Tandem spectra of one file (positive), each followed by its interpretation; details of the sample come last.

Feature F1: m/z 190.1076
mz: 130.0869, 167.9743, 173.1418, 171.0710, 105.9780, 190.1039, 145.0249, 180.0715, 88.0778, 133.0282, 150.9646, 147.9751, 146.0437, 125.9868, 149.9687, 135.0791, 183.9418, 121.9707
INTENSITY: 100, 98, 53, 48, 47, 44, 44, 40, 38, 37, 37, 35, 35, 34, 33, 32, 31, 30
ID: Composition C8H16NO4+; not identified further. Much of the strong signal is not assigned to this ion. It comes off at 109 s.

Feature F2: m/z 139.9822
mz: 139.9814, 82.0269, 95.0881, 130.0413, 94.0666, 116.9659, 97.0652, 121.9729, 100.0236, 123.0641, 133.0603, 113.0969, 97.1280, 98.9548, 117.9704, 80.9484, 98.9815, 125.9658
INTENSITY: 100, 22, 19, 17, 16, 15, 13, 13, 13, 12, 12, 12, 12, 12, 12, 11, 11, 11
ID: No annotation. It comes off at 109 s.

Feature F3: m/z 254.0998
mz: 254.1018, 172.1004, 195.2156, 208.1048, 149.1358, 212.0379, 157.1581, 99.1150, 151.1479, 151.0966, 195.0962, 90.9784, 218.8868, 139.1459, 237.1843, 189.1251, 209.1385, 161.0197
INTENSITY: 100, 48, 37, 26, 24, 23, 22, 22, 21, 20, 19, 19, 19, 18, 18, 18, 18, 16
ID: Ion formula probably C10H17NNaO5+. Another ion of the same compound would help confirm this. Much of the strong signal is not assigned to this ion. It comes off at 110 s.

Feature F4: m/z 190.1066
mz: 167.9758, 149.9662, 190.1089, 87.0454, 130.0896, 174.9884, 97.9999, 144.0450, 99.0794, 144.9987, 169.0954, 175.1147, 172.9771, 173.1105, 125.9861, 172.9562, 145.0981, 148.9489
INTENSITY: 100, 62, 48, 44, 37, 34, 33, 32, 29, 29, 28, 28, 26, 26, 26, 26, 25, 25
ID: Ion formula probably C8H16NO4+. A better scan would help confirm this. Much of the strong signal is not assigned to this ion. It comes off at 110 s.

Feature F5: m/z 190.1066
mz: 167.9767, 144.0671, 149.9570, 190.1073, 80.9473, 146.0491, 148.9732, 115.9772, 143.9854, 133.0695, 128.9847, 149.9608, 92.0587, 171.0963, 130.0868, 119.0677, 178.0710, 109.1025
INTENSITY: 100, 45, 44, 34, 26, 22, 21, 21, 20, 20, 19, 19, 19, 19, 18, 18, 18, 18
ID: Composition C8H16NO4+; not identified further. A better scan would help confirm this. Much of the strong signal is not assigned to this ion. It comes off at 113 s.

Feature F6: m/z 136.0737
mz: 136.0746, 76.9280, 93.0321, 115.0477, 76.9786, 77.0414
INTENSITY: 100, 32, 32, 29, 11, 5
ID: Ion formula probably C6H11NNaO+. Another ion of the same compound would help confirm this. It comes off at 114 s.

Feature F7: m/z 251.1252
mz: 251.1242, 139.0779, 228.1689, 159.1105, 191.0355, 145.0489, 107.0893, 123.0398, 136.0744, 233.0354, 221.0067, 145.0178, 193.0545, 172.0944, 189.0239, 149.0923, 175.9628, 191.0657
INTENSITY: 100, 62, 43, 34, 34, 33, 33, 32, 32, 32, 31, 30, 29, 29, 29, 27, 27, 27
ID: Ion formula probably C12H20NaO4+. A better scan would help confirm this. Much of the strong signal is not assigned to this ion. It comes off at 114 s.

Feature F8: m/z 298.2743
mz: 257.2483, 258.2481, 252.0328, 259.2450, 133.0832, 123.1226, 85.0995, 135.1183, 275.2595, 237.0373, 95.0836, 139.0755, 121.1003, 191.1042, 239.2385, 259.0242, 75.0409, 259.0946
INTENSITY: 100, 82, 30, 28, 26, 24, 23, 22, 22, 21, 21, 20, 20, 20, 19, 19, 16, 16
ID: Composition C18H36NO2+; not identified further. Much of the strong signal is not assigned to this ion. It comes off at 114 s.

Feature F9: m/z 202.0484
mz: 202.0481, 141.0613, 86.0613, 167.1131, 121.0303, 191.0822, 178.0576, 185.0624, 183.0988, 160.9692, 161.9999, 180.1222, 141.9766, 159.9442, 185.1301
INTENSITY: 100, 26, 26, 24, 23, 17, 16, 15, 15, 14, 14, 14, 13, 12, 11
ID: Ion formula probably C9H9NNaO3+. Another ion of the same compound would help confirm this. Much of the strong signal is not assigned to this ion. It comes off at 115 s.

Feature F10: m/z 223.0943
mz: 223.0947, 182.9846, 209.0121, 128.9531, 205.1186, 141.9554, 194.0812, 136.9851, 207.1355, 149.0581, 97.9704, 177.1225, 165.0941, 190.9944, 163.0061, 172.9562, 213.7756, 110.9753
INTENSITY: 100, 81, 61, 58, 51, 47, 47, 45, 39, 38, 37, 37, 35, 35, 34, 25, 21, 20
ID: Ion formula probably C10H16NaO4+. A better scan would help confirm this. Much of the strong signal is not assigned to this ion. It comes off at 117 s.

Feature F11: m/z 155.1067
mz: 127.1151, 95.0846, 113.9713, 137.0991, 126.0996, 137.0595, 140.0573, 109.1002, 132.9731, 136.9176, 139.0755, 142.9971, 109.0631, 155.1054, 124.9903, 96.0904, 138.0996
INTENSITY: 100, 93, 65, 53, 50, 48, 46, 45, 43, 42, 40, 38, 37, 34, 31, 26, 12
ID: Composition C9H15O2+; not identified further. It comes off at 119 s.

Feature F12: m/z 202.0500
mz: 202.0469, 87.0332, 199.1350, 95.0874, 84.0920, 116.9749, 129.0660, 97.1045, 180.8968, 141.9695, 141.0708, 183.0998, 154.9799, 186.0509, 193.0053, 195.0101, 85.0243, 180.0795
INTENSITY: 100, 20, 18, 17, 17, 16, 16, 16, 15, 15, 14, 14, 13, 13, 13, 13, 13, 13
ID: Unknown. It comes off at 119 s.

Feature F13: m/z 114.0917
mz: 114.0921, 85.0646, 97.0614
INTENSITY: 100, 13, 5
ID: Composition C6H12NO+; not identified further. A better scan would help confirm this. Confidence 0.97. It comes off at 119 s.
Fragment ions: m/z 114.0921 precursor; m/z 85.0646 C5H9O+

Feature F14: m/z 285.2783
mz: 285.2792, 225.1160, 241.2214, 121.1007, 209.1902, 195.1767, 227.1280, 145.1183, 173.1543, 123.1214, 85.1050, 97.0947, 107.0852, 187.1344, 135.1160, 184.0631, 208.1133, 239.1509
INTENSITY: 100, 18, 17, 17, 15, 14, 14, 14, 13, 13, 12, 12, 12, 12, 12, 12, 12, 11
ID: Ion formula probably C18H37O2+. A better scan would help confirm this. It comes off at 119 s.

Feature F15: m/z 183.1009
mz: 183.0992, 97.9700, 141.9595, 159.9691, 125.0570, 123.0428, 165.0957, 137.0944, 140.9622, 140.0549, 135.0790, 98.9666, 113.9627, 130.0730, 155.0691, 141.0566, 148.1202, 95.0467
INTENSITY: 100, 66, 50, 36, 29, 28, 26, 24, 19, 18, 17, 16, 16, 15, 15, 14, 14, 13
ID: Mass differences fit C2H4 to 155.0691, CH2O2 to 137.0944. It comes off at 120 s.

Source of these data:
Sample origin: Homo sapiens
Instrument: maXis
Preparation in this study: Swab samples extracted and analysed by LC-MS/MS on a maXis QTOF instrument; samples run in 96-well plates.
Material: skin of right hand
Data set: Amazon skin and environmental samples
